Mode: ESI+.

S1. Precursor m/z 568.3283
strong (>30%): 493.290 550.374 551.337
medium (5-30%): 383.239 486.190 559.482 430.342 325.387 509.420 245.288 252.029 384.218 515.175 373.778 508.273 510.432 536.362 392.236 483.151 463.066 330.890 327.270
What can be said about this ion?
Best ion formula, uncertain: C33H46NO7+. Much of the strong signal is not assigned to this ion. Observed at 235 s.

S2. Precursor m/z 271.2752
strong (>30%): 240.233 [C15H30NO+ (CH5N lost)] 271.275 [C16H35N2O+ precursor]
medium (5-30%): 254.248 [C16H32NO+ (NH3 lost)]
Best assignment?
[M+H]+ of C16H34N2O; a weak lead is N-[3-(methylamino)propyl]dodecanamide, CCCCCCCCCCCC(=O)NCCCNC or something close to it. Observed at 552 s.
Candidates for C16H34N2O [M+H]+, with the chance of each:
- 0.67 N-[3-(methylamino)propyl]dodecanamide, CCCCCCCCCCCC(=O)NCCCNC
- 0.33 not listed

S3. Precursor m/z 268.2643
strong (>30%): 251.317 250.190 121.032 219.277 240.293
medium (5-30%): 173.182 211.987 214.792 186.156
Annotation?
Best ion formula, uncertain: C17H34NO+. Possibly formed in the source. Much of the strong signal is not assigned to this ion. Observed at 553 s.

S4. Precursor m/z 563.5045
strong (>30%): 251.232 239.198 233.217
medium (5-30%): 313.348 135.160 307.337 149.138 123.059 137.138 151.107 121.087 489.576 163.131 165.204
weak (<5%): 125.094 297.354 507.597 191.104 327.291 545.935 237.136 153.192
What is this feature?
Best ion formula, uncertain: C36H67O4+. Much of the strong signal is not assigned to this ion. Observed at 1002 s.

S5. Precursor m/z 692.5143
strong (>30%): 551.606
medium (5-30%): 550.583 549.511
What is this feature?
Reads as inorganic or metal-containing ion. Observed at 1150 s.

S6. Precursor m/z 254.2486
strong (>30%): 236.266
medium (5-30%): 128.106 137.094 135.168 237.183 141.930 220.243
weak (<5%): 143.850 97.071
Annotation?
Composition C16H32NO+; not identified further. Another ion of the same compound would help confirm this. Much of the strong signal is not assigned to this ion. Observed at 312 s.

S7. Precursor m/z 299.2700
strong (>30%): 238.217 [C15H28NO+ (C2H7NO lost)] 299.270 [C17H35N2O2+ precursor]
weak (<5%): 281.261
Which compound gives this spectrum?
C17H35N2O2+; most likely C17H34N2O2 as [M+H]+. No structure assigned. Observed at 245 s.
Candidates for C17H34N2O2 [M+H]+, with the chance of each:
- 0.17 OCCN1CCC(CCCC2CCN(CCO)CC2)CC1
- 0.14 CCC=CCCCCCCCC(=O)NCCC[N+](C)(C)[O-] (in silico)
- 0.69 not listed

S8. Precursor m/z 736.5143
strong (>30%): 184.029 [C8H9O3P+•]
medium (5-30%): 719.559 718.633 496.418 678.456 650.755
weak (<5%): 595.522 [C37H72O3P+ (CH3NO7 lost)] 480.347 [C24H51NO6P+] 559.718 255.246 623.510 688.960 720.858 593.240 676.369 577.904 574.425 598.745 693.999 461.351 498.360 648.869
Identity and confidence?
Best ion formula, uncertain: C38H75NO10P+. Observed at 793 s.

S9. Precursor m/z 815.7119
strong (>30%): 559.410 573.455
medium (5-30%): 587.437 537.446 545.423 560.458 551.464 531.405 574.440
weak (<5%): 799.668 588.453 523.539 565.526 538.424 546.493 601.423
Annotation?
Composition C50H96NaO6+; not identified further. This scan alone may not settle the call. Much of the strong signal is not assigned to this ion. Observed at 1686 s.

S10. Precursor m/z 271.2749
strong (>30%): 240.233 [C15H30NO+ (CH5N lost)] 271.275 [C16H35N2O+ precursor]
medium (5-30%): 254.249 [C16H32NO+ (NH3 lost)] 226.218 [C14H28NO+ (C2H7N lost)]
What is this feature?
C16H35N2O+; most likely C16H34N2O as [M+H]+. No structure assigned. Observed at 312 s.

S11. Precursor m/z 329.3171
strong (>30%): 268.264 [C17H34NO+ (C2H7NO lost)] 329.321
weak (<5%): 98.984
Best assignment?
[M+H]+ of C19H40N2O2; a weak lead is N,N-dimethyl-3-(tetradecanoylamino)propan-1-amine oxide, CCCCCCCCCCCCCC(=O)NCCC[N+](C)(C)[O-] or something close to it. Likely class: Fatty Acyls. Observed at 837 s.
Candidates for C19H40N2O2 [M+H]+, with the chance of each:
- 0.57 N,N-dimethyl-3-(tetradecanoylamino)propan-1-amine oxide, CCCCCCCCCCCCCC(=O)NCCC[N+](C)(C)[O-]
- 0.43 not listed

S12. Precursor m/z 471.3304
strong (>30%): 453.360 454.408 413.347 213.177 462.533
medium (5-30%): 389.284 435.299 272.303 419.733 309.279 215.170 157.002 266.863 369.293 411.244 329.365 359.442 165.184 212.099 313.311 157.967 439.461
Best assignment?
Best ion formula, uncertain: C24H48NaO7+. Another ion of the same compound would help confirm this. Observed at 417 s.

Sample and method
Species: Homo sapiens
MS platform: LTQ Orbitrap Velos
Treatment: viral protein NSP5 C145A mutant plasmid
Time: 48 h
Material: cells
Strain: HEK293T
Title: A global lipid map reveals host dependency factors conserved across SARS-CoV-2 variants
